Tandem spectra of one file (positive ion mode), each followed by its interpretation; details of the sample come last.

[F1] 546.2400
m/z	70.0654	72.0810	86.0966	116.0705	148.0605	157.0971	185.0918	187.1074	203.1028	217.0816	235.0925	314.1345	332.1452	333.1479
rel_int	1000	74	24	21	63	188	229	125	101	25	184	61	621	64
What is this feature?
Tentative composition C22H36N5O11+. The call may need more than this one scan. tR 1.7 min.
Possible structures for C22H35N5O11 [M+H]+ (probability): CC(C)C(NC(=O)C(N)CC(=O)O)C(=O)N1CCCC1C(=O)NC(CO)C(=O)NC(CCC(=O)O)C(=O)O (in silico) (0.12); other (0.88)
Peaks: 332.1452 = C13H22N3O7+; 314.1345 = C13H20N3O6+; 235.0925 = C8H15N2O6+; 203.1028 = C8H15N2O4+; 187.1074 = C8H15N2O3+; 185.0918 = C8H13N2O3+; 157.0971 = C7H13N2O2+; 148.0605 = C5H10NO4+; 72.0810 = C4H10N+; 70.0654 = C4H8N+

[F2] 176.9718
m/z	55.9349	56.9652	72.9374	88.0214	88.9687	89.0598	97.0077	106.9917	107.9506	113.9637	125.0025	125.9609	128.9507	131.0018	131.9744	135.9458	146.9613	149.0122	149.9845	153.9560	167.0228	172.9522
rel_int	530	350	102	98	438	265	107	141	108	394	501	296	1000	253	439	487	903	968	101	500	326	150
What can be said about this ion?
Likely inorganic or metal-containing ion. tR 1.7 min.

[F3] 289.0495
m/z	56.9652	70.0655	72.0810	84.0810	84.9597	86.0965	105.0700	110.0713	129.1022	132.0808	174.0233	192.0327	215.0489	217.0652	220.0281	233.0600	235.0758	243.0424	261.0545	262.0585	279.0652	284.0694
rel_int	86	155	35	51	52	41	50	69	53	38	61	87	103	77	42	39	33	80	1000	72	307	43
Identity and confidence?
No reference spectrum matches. No formula scored well. Precursor loses CO to 261.0545, C2H2O3 to 215.0489. Low-mass fragments fit 105.0700 C8H9+, 84.0810 C5H10N+, 70.0655 C4H8N+. Possible markers: 70.0655 (proline immonium). tR 1.5 min.

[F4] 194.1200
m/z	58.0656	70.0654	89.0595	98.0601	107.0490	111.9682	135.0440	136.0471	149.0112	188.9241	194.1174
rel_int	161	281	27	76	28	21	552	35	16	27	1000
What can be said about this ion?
Ion C11H16NO2+, likely [M+H]+ of C11H15NO2; structure open. tR 1.6 min.
Possible structures for C11H15NO2 [M+H]+ (probability): Butyl 4-aminobenzoate, CCCCOC(=O)c1ccc(N)cc1 (0.14); pentyl pyridine-4-carboxylate, CCCCCOC(=O)c1ccncc1 (0.07); other (0.79)
Peaks: 194.1174 = C11H16NO2+ (precursor); 135.0440 = C8H7O2+ (loss of C3H9N); 107.0490 = C7H7O+ (loss of C4H9NO); 98.0601 = C5H8NO+ (loss of C6H8O); 70.0654 = C4H8N+; 58.0656 = C3H8N+

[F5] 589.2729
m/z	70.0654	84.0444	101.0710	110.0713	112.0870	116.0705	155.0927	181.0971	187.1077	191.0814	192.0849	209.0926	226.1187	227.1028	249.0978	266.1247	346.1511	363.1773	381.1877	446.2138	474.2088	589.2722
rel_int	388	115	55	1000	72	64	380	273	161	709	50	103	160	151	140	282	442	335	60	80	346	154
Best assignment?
Ion C26H37N8O8+, likely [M+H]+ of C26H36N8O8; structure open. tR 1.6 min.
Possible structures for C26H36N8O8 [M+H]+ (probability): NC(=O)CCC(NC(=O)C(Cc1cnc[nH]1)NC(=O)C1CCCN1C(=O)C1CCC(=O)N1)C(=O)N1CCCC1C(=O)O (in silico) (0.14); other (0.86)
Peaks: 589.2722 = C26H37N8O8+ (precursor); 474.2088 = C21H28N7O6+; 446.2138 = C20H28N7O5+; 381.1877 = C16H25N6O5+; 266.1247 = C11H16N5O3+; 227.1028 = C10H15N2O4+; 226.1187 = C10H16N3O3+; 209.0926 = C10H13N2O3+; 191.0814 = C10H11N2O2+; 187.1077 = C8H15N2O3+; 181.0971 = C9H13N2O2+; 155.0927 = C6H11N4O+; 116.0705 = C5H10NO2+; 112.0870 = C5H10N3+; 110.0713 = C5H8N3+; 101.0710 = C4H9N2O+; 84.0444 = C4H6NO+; 70.0654 = C4H8N+

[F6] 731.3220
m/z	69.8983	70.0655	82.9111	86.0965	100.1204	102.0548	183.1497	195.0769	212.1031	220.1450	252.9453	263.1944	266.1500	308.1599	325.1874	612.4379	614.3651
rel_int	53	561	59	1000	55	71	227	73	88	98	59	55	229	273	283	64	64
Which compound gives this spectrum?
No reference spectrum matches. No formula scored well. Low-mass fragments fit 102.0548 C4H8NO2+, 86.0965 C5H12N+, 70.0655 C4H8N+. Possible markers: 86.0965 (leucine or isoleucine immonium), 70.0655 (proline immonium). tR 1.5 min.

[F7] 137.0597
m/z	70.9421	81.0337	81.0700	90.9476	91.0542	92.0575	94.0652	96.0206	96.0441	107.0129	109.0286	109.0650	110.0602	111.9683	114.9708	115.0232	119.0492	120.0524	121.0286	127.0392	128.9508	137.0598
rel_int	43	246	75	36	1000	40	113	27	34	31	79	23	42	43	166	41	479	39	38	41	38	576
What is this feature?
Tentatively Phenylacetic acid, O=C(O)Cc1ccccc1 (C8H8O2, [M+H]+). tR 1.7 min.
Possible structures for C8H8O2 [M+H]+ (probability): Phenylacetic acid, O=C(O)Cc1ccccc1 (0.66); 2'-Hydroxyacetophenone, CC(=O)c1ccccc1O (0.05); 3,4-Dihydroxystyrene, C=Cc1ccc(O)c(O)c1 (0.04); other (0.25)
Peaks: 137.0598 = C8H9O2+ (precursor); 119.0492 = C8H7O+ (loss of H2O); 109.0286 = C6H5O2+ (loss of C2H4); 91.0542 = C7H7+ (loss of CH2O2); 81.0700 = C6H9+ (loss of C2O2); 81.0337 = C5H5O+ (loss of C3H4O)

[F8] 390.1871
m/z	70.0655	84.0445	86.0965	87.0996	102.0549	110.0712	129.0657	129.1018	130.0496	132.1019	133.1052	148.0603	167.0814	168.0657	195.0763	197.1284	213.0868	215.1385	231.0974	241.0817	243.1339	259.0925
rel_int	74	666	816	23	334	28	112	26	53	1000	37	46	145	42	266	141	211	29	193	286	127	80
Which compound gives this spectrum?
[M+H]+ of C16H27N3O8; a weak lead is Glu-Glu-Leu, CC(C)CC(NC(=O)C(CCC(=O)O)NC(=O)C(N)CCC(=O)O)C(=O)O or something close to it. tR 1.6 min.
Possible structures for C16H27N3O8 [M+H]+ (probability): Glu-Glu-Leu, CC(C)CC(NC(=O)C(CCC(=O)O)NC(=O)C(N)CCC(=O)O)C(=O)O (0.34); Glu-Glu-Ile, CCC(C)C(NC(=O)C(CCC(=O)O)NC(=O)C(N)CCC(=O)O)C(=O)O (0.10); other (0.56)
Peaks: 259.0925 = C10H15N2O6+; 243.1339 = C11H19N2O4+; 241.0817 = C10H13N2O5+; 231.0974 = C9H15N2O5+; 213.0868 = C9H13N2O4+; 197.1284 = C10H17N2O2+; 195.0763 = C9H11N2O3+; 168.0657 = C8H10NO3+; 167.0814 = C8H11N2O2+; 148.0603 = C5H10NO4+; 132.1019 = C6H14NO2+; 130.0496 = C5H8NO3+; 129.0657 = C5H9N2O2+; 102.0549 = C4H8NO2+; 86.0965 = C5H12N+; 84.0445 = C4H6NO+; 70.0655 = C4H8N+

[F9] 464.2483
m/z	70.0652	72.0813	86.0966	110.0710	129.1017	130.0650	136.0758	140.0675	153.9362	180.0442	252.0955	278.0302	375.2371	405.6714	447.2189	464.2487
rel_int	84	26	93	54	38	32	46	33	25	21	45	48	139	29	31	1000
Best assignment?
Ion C20H35N5NaO6+, likely [M+Na]+ of C20H35N5O6; structure open. Another ion of the same compound would help confirm this. tR 1.5 min.
Peaks: 464.2487 = C20H35N5NaO6+ (precursor); 375.2371 = C18H32N4NaO3+ (loss of C2H3NO3); 252.0955 = C9H15N3NaO4+; 136.0758 = C8H10NO+; 130.0650 = C9H8N+; 129.1017 = C6H13N2O+; 110.0710 = C5H8N3+; 86.0966 = C5H12N+; 72.0813 = C4H10N+; 70.0652 = C4H8N+

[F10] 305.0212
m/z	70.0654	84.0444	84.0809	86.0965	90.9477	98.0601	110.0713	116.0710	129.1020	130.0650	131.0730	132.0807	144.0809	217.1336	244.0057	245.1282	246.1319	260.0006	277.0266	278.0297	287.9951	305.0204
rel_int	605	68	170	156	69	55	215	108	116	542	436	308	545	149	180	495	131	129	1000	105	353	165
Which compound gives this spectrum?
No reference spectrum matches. No formula scored well. Precursor loses NH3 to 287.9951, CO to 277.0266, CH3NO to 260.0006. Low-mass fragments fit 130.0650 C9H8N+, 98.0601 C5H8NO+, 86.0965 C5H12N+, 84.0809 C5H10N+, 84.0444 C4H6NO+, 70.0654 C4H8N+. Possible markers: 130.0650 (indole methylene), 86.0965 (leucine or isoleucine immonium), 84.0809 (lysine or pipecolate immonium). tR 1.4 min.

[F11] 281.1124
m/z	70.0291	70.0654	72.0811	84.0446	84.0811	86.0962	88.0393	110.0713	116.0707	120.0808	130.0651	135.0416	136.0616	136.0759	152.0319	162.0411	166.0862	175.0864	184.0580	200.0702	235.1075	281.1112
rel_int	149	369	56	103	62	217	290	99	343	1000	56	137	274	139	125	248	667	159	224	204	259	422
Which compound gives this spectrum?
[M+H]+ of C13H16N2O5; probably Asp-Phe, NC(CC(=O)O)C(=O)NC(Cc1ccccc1)C(=O)O or a near isomer. Class: Carboxylic acids and derivatives. tR 1.6 min.
Possible structures for C13H16N2O5 [M+H]+ (probability): Asp-Phe, NC(CC(=O)O)C(=O)NC(Cc1ccccc1)C(=O)O (0.45); beta-aspartyl-phenylalanine, NC(CC(=O)NC(Cc1ccccc1)C(=O)O)C(=O)O (0.08); other (0.47)
Peaks: 281.1112 = C13H17N2O5+ (precursor); 235.1075 = C12H15N2O3+ (loss of CH2O2); 200.0702 = C12H10NO2+ (loss of CH7NO3); 175.0864 = C10H11N2O+; 166.0862 = C9H12NO2+; 136.0759 = C8H10NO+; 130.0651 = C9H8N+; 120.0808 = C8H10N+; 116.0707 = C5H10NO2+; 88.0393 = C3H6NO2+; 86.0962 = C5H12N+; 84.0811 = C5H10N+; 84.0446 = C4H6NO+; 72.0811 = C4H10N+; 70.0654 = C4H8N+; 70.0291 = C3H4NO+

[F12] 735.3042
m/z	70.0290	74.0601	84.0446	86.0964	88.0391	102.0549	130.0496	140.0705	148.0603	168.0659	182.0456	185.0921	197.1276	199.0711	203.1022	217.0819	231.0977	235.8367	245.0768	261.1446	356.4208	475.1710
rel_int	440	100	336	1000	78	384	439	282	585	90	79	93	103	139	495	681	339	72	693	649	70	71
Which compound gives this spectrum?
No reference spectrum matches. No formula scored well. Low-mass fragments fit 168.0659 C8H10NO3+, 140.0705 C7H10NO2+, 130.0496 C5H8NO3+, 102.0549 C4H8NO2+, 88.0391 C3H6NO2+, 86.0964 C5H12N+, 84.0446 C4H6NO+, 74.0601 C3H8NO+, 70.0290 C3H4NO+. Possible markers: 86.0964 (leucine or isoleucine immonium), 84.0446 (glutamate or glutamine fragment). tR 1.6 min.

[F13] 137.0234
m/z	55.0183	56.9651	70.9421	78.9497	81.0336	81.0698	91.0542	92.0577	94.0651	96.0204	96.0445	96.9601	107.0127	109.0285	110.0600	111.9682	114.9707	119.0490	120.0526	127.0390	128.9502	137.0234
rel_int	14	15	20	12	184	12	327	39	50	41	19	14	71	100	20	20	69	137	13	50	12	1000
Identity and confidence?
The ion is C7H5O3+. tR 1.6 min.

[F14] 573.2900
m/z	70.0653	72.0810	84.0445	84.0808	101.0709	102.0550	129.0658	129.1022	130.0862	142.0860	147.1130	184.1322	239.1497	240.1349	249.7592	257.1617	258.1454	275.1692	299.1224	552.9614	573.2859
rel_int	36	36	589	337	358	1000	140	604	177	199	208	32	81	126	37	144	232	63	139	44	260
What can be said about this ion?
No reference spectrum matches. No formula scored well. Low-mass fragments fit 147.1130 C6H15N2O2+, 130.0862 C6H12NO2+, 129.1022 C6H13N2O+, 129.0658 C5H9N2O2+, 102.0550 C4H8NO2+, 101.0709 C4H9N2O+, 84.0808 C5H10N+, 84.0445 C4H6NO+. Possible markers: 84.0808 (lysine or pipecolate immonium), 84.0445 (glutamate or glutamine fragment). tR 1.4 min.

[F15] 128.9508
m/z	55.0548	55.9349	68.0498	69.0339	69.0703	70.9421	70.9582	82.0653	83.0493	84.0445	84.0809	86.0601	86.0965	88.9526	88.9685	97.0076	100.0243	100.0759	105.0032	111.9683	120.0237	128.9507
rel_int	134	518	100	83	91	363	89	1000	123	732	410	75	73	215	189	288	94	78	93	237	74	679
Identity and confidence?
Probably not a sample metabolite as such: iron adduct ion, FeC2H3NO2+. This scan alone may not settle the call. tR 1.7 min.

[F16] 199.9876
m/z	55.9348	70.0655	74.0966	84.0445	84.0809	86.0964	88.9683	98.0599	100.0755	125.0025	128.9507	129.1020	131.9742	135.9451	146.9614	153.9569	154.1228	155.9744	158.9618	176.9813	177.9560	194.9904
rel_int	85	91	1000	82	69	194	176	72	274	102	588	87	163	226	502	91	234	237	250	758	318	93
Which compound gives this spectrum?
Likely inorganic or metal-containing ion. tR 1.6 min.

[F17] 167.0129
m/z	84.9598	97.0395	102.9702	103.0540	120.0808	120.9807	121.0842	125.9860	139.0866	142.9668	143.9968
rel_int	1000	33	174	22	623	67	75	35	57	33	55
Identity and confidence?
Probably not a sample metabolite as such: calcium adduct ion, CaC5H7N2O2+. tR 1.7 min.

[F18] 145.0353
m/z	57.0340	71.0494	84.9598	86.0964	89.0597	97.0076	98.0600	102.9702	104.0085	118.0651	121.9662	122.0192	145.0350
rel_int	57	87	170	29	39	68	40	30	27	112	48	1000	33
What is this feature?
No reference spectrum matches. No formula scored well. Low-mass fragments fit 71.0494 C4H7O+. tR 1.7 min.

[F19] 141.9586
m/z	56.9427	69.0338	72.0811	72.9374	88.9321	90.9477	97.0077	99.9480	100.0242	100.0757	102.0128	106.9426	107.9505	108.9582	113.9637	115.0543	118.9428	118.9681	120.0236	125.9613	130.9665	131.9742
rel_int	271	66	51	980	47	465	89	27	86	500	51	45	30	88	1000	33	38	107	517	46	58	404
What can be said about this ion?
Likely inorganic or metal-containing ion. tR 1.6 min.

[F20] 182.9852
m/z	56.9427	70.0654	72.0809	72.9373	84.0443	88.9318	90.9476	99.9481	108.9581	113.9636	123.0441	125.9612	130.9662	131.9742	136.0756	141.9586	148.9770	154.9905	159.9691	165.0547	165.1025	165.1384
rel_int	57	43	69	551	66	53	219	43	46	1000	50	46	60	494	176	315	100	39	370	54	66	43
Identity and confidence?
Likely inorganic or metal-containing ion. tR 1.6 min.

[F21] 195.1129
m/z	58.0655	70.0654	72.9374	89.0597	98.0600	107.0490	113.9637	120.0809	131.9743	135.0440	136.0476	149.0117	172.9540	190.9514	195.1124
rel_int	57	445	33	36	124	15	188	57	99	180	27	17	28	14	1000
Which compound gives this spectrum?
[M+H]+ of C10H14N2O2; a weak lead is O=C1C2CCCN2C(=O)C2CCCN12 or something close to it. tR 1.5 min.
Possible structures for C10H14N2O2 [M+H]+ (probability): O=C1C2CCCN2C(=O)C2CCCN12 (0.61); C=CCC1NC(=O)C2CCCN2C1=O (0.09); other (0.30)
Peaks: 195.1124 = C10H15N2O2+ (precursor); 135.0440 = C8H7O2+ (loss of C2H8N2); 120.0809 = C8H10N+ (loss of C2H5NO2); 98.0600 = C5H8NO+ (loss of C5H7NO); 70.0654 = C4H8N+; 58.0655 = C3H8N+

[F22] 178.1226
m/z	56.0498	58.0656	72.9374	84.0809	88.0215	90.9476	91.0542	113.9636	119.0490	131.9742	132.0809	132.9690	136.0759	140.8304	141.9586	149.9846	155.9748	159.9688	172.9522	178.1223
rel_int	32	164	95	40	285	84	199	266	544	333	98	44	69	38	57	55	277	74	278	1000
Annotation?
The ion is C11H16NO+. tR 1.6 min.

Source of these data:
Source: Escherichia coli
MS platform: Q Exactive
Preparation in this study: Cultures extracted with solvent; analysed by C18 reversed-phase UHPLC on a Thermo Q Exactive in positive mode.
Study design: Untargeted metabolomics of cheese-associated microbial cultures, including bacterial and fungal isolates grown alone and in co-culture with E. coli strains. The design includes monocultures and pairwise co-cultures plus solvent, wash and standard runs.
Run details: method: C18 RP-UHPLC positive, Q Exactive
Project: cheese cultures - Jan 2018
